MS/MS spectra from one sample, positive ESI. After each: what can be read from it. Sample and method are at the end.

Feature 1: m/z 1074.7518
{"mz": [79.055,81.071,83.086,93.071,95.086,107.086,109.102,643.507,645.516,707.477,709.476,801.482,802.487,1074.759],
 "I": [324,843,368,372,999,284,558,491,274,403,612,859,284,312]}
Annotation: By mass alone: 109.102 C8H13+, 107.086 C8H11+, 95.086 C7H11+, 93.071 C7H9+, 83.086 C6H11+, 81.071 C6H9+, 79.055 C6H7+. Observed at 900 s.

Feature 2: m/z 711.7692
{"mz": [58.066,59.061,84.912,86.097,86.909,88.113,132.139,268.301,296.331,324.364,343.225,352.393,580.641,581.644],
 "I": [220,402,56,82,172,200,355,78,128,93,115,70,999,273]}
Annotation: By mass alone: 132.139 C7H18NO+, 88.113 C5H14N+, 86.097 C5H12N+, 59.061 C2H7N2+, 58.066 C3H8N+. Observed at 898 s.

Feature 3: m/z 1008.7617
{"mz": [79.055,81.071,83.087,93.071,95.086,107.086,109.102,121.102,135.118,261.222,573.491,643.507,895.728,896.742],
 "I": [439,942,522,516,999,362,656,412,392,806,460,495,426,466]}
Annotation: Ion formula probably C65H102NO7+. This ion alone may not settle the call. Confidence 0.62. Observed at 907 s.
Assigned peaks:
- m/z 79.055 C6H7+
- m/z 81.071 C6H9+
- m/z 83.087 C6H11+
- m/z 93.071 C7H9+
- m/z 95.086 C7H11+
- m/z 107.086 C8H11+
- m/z 109.102 C8H13+
- m/z 121.102 C9H13+
- m/z 135.118 C10H15+
- m/z 261.222 C18H29O+
- m/z 573.491 C37H65O4+
- m/z 895.728 C60H95O5+

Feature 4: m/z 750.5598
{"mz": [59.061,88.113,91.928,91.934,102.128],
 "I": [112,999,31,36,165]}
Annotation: By mass alone: 102.128 C6H16N+, 88.113 C5H14N+, 59.061 C2H7N2+. Observed at 905 s.

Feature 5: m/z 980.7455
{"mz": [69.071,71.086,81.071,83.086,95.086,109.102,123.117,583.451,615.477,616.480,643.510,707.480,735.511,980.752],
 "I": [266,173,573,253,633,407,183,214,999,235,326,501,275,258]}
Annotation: By mass alone: 123.117 C9H15+, 109.102 C8H13+, 95.086 C7H11+, 83.086 C6H11+, 81.071 C6H9+, 71.086 C5H11+, 69.071 C5H9+. Observed at 909 s.

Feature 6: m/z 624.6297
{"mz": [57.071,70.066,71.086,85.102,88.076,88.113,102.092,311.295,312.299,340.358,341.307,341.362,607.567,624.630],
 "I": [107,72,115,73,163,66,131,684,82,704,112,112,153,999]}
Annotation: Tentatively 2-[2-hydroxyethyl(octadecyl)amino]ethyl octadecanoate, CCCCCCCCCCCCCCCCCCN(CCO)CCOC(=O)CCCCCCCCCCCCCCCCC or a related isomer (C40H81NO3, [M+H]+). Class: Fatty Acyls. Confidence 0.68. Observed at 899 s.
Possible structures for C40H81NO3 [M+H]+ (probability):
- 2-[2-hydroxyethyl(octadecyl)amino]ethyl octadecanoate, CCCCCCCCCCCCCCCCCCN(CCO)CCOC(=O)CCCCCCCCCCCCCCCCC: 68%
- something else: 32%
Assigned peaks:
- m/z 57.071 C4H9+
- m/z 70.066 C4H8N+
- m/z 71.086 C5H11+
- m/z 85.102 C6H13+
- m/z 88.076 C4H10NO+
- m/z 88.113 C5H14N+
- m/z 102.092 C5H12NO+
- m/z 311.295 C20H39O2+
- m/z 340.358 C22H46NO+
- m/z 341.307 C21H41O3+
- m/z 624.630 precursor

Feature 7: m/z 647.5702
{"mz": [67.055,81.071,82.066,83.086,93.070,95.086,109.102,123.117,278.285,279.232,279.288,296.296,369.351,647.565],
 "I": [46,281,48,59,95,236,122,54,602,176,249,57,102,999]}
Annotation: By mass alone: 109.102 C8H13+, 95.086 C7H11+, 93.070 C7H9+, 83.086 C6H11+, 82.066 C5H8N+, 81.071 C6H9+, 67.055 C5H7+. Observed at 909 s.

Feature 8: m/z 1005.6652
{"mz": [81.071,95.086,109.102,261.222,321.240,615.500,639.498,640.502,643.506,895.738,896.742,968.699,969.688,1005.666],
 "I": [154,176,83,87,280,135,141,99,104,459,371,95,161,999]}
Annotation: By mass alone: 109.102 C8H13+, 95.086 C7H11+, 81.071 C6H9+. Observed at 905 s.

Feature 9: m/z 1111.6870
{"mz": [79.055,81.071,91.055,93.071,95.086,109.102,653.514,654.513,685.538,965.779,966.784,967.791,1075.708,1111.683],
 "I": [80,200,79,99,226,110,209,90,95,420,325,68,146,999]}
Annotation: By mass alone: 109.102 C8H13+, 95.086 C7H11+, 93.071 C7H9+, 91.055 C7H7+, 81.071 C6H9+, 79.055 C6H7+. Often a marker: 91.055 (benzyl or tropylium); isomers are possible. Observed at 910 s.

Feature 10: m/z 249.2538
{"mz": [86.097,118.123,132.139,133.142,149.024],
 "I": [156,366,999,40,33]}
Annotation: By mass alone: 132.139 C7H18NO+, 118.123 C6H16NO+. Observed at 906 s.

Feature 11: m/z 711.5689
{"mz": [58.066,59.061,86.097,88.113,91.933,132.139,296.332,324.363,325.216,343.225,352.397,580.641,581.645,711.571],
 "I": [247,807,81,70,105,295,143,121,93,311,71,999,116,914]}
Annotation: Ion formula probably C47H76NaO3+. This scan alone may not settle the call. Much of the strong signal is not assigned to this ion. Observed at 904 s.

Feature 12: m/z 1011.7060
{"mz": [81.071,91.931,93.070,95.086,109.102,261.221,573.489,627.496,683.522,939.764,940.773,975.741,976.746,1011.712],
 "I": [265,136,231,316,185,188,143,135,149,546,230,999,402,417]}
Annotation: By mass alone: 109.102 C8H13+, 95.086 C7H11+, 93.070 C7H9+, 81.071 C6H9+. Observed at 898 s.

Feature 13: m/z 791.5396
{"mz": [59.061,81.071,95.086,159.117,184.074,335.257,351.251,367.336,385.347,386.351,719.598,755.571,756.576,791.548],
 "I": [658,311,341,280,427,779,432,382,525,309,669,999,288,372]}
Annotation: By mass alone: 159.117 C12H15+, 95.086 C7H11+, 81.071 C6H9+, 59.061 C2H7N2+. Observed at 898 s.

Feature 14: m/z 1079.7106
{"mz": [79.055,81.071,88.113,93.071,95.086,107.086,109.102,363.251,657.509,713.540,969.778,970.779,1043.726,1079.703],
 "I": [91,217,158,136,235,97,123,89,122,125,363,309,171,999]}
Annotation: By mass alone: 109.102 C8H13+, 107.086 C8H11+, 95.086 C7H11+, 93.071 C7H9+, 88.113 C5H14N+, 81.071 C6H9+, 79.055 C6H7+. Observed at 900 s.

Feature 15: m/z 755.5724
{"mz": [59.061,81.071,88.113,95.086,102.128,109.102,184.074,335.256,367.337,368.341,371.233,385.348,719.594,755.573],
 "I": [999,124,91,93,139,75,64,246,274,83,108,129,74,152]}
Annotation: By mass alone: 109.102 C8H13+, 102.128 C6H16N+, 95.086 C7H11+, 88.113 C5H14N+, 81.071 C6H9+, 59.061 C2H7N2+. Ranked ion formulas (unconfirmed): C42H80N2O7P+ 0.10. Observed at 897 s.

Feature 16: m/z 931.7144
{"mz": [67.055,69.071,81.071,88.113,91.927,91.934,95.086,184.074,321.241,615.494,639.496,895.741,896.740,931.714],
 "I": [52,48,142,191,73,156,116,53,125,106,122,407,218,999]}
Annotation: Mass differences fit HCl to 895.741. By mass alone: 95.086 C7H11+, 88.113 C5H14N+, 81.071 C6H9+, 69.071 C5H9+, 67.055 C5H7+. Observed at 907 s.

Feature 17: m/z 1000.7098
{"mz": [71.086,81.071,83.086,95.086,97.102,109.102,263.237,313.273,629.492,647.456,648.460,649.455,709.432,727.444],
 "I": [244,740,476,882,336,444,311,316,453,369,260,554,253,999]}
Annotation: By mass alone: 109.102 C8H13+, 97.102 C7H13+, 95.086 C7H11+, 83.086 C6H11+, 81.071 C6H9+, 71.086 C5H11+. Observed at 905 s.

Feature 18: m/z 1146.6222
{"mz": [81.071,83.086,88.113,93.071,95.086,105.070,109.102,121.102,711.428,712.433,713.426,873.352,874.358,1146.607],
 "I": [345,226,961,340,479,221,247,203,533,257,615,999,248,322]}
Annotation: By mass alone: 121.102 C9H13+, 109.102 C8H13+, 105.070 C8H9+, 95.086 C7H11+, 93.071 C7H9+, 88.113 C5H14N+, 83.086 C6H11+, 81.071 C6H9+. Observed at 897 s.

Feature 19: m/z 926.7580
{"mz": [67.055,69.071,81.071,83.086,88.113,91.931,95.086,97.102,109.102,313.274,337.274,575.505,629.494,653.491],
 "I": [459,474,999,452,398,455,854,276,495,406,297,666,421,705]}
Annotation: Ion formula probably C61H100NO5+. This ion alone may not settle the call. Confidence 0.67. Observed at 907 s.
Assigned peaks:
- m/z 67.055 C5H7+
- m/z 69.071 C5H9+
- m/z 81.071 C6H9+
- m/z 83.086 C6H11+
- m/z 88.113 C5H14N+
- m/z 95.086 C7H11+
- m/z 97.102 C7H13+
- m/z 109.102 C8H13+
- m/z 313.274 C19H37O3+
- m/z 337.274 C21H37O3+
- m/z 575.505 C37H67O4+
- m/z 629.494 C43H65O3+

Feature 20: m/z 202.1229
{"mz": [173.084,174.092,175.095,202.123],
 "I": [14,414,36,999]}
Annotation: [M+H]+ of C13H15NO; best candidate, uncertain: 6-ethoxy-2,4-dimethylquinoline, CCOc1ccc2nc(C)cc(C)c2c1. Confidence 0.66. Observed at 905 s.
Possible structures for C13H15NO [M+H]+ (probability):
- 6-ethoxy-2,4-dimethylquinoline, CCOc1ccc2nc(C)cc(C)c2c1: 66%
- something else: 34%
Assigned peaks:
- m/z 174.092 C11H12NO+
- m/z 202.123 precursor

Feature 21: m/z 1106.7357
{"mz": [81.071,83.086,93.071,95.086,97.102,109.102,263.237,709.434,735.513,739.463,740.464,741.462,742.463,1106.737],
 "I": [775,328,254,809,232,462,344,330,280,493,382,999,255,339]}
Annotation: By mass alone: 109.102 C8H13+, 97.102 C7H13+, 95.086 C7H11+, 93.071 C7H9+, 83.086 C6H11+, 81.071 C6H9+. Observed at 910 s.

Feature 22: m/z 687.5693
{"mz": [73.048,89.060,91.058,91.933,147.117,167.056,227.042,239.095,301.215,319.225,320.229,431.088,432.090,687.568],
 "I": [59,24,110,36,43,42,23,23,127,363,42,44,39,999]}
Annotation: Likely the lipid CE 18:2;O (C45H76O3, [M+Na]+). Confidence 0.79. Observed at 906 s.
Assigned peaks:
- m/z 147.117 C11H15+
- m/z 301.215 C18H30NaO2+
- m/z 319.225 C18H32NaO3+
- m/z 687.568 precursor

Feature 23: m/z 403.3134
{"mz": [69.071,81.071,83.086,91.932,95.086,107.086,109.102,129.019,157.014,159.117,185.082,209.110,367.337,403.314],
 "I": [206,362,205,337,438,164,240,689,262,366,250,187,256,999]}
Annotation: Mass differences fit HCl to 367.337. By mass alone: 109.102 C8H13+, 107.086 C8H11+, 95.086 C7H11+, 83.086 C6H11+, 81.071 C6H9+, 69.071 C5H9+. Observed at 897 s.

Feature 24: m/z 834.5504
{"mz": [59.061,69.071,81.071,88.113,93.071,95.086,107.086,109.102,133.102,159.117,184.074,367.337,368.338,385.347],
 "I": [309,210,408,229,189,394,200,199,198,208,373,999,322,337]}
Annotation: By mass alone: 133.102 C10H13+, 109.102 C8H13+, 107.086 C8H11+, 95.086 C7H11+, 93.071 C7H9+, 88.113 C5H14N+, 81.071 C6H9+, 69.071 C5H9+, 59.061 C2H7N2+. Observed at 906 s.

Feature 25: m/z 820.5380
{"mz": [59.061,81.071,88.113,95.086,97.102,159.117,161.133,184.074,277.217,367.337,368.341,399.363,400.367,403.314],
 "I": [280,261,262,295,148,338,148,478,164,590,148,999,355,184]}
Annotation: By mass alone: 161.133 C12H17+, 159.117 C12H15+, 97.102 C7H13+, 95.086 C7H11+, 88.113 C5H14N+, 81.071 C6H9+, 59.061 C2H7N2+. Observed at 897 s.

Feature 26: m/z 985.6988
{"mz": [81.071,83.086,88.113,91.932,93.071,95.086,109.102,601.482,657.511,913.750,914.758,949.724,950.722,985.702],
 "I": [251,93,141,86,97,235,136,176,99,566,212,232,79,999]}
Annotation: Mass differences fit HCl to 949.724. By mass alone: 109.102 C8H13+, 95.086 C7H11+, 93.071 C7H9+, 88.113 C5H14N+, 83.086 C6H11+, 81.071 C6H9+. Observed at 908 s.

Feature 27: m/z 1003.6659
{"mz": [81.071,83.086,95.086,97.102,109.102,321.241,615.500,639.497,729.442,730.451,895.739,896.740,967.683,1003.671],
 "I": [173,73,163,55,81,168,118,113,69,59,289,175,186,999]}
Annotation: By mass alone: 109.102 C8H13+, 97.102 C7H13+, 95.086 C7H11+, 83.086 C6H11+, 81.071 C6H9+. Observed at 909 s.

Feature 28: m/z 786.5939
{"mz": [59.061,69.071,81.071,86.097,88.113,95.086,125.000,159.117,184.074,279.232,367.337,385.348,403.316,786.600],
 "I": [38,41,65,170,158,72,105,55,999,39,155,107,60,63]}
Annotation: By mass alone: 95.086 C7H11+, 88.113 C5H14N+, 86.097 C5H12N+, 81.071 C6H9+. Observed at 906 s.

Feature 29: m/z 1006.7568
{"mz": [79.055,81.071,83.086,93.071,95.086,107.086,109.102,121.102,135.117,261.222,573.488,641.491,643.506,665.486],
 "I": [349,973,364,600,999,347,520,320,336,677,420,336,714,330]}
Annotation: By mass alone: 135.117 C10H15+, 121.102 C9H13+, 109.102 C8H13+, 107.086 C8H11+, 95.086 C7H11+, 93.071 C7H9+, 83.086 C6H11+, 81.071 C6H9+, 79.055 C6H7+. Observed at 897 s.

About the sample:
Organism: Homo sapiens
MS platform: Q-Exactive
Preparation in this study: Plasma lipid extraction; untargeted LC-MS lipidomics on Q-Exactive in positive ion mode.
Material: plasma
Clinical group: normal control
Method: positive mode LC-MS, Q-Exactive
Title: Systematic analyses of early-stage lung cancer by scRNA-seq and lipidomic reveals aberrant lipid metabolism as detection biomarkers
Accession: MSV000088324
